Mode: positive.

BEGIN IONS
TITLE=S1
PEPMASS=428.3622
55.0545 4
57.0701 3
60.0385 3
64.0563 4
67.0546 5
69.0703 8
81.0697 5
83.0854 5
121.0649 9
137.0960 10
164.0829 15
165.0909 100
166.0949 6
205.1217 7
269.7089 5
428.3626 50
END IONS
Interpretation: Best ion formula, uncertain: C29H47O2+. The selected precursor is its M+1 isotope peak. Retention time: 9.4 min.

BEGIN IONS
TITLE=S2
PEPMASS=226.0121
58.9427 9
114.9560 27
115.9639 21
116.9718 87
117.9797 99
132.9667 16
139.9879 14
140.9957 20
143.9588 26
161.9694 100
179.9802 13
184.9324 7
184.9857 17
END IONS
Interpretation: Likely inorganic or metal-containing ion. Retention time: 9.4 min.

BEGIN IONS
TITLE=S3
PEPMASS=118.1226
55.0545 26 C4H7+ (loss of C2H9NO)
58.0653 61 C3H8N+ (loss of C3H8O)
59.0731 90
72.0808 26 C4H10N+ (loss of C2H6O)
73.0648 16 C4H9O+ (loss of C2H7N)
74.0963 3
100.1120 100 C6H14N+ (loss of H2O)
114.1174 4
118.1225 99 precursor
END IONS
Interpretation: Likely N,N-Diethylethanolamine, CCN(CC)CCO (C6H15NO, [M+H]+). Retention time: 9.4 min.
Candidates for C6H15NO [M+H]+, with the chance of each: N,N-Diethylethanolamine, CCN(CC)CCO (0.84); other (0.16)

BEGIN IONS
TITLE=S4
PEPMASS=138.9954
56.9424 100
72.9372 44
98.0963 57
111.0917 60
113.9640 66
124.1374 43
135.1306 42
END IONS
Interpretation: Likely inorganic or metal-containing ion. Retention time: 9.5 min.

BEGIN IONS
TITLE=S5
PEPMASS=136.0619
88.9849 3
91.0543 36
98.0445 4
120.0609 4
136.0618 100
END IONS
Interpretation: Best ion formula, uncertain: C5H6N5+. Retention time: 9.6 min.

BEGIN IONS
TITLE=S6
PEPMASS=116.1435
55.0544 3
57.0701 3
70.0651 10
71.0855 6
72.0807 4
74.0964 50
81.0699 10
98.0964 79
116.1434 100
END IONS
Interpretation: Likely formula C7H17N ([M+H]+, ion C7H18N+). Retention time: 9.6 min.

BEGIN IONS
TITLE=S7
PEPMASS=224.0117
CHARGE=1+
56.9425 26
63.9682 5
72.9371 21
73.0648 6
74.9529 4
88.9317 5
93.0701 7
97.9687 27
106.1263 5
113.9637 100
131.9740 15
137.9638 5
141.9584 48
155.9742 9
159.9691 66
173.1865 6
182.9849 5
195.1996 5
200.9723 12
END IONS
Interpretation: Likely inorganic or metal-containing ion. Retention time: 9.7 min.

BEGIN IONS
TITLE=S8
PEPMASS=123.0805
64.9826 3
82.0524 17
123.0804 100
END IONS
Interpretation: The ion is C8H11O+. This scan alone may not settle the call. Retention time: 9.8 min.

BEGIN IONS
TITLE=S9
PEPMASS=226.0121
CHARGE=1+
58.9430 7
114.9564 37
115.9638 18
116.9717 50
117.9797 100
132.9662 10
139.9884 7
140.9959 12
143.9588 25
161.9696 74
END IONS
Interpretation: Likely inorganic or metal-containing ion. Retention time: 9.9 min.

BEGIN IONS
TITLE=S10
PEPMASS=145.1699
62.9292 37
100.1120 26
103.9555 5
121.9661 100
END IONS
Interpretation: Likely formula C8H20N2 ([M+H]+, ion C8H21N2+). Much of the strong signal is not assigned to this ion. Retention time: 9.9 min.

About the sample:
Organism: Mus musculus
MS platform: Q Exactive
Data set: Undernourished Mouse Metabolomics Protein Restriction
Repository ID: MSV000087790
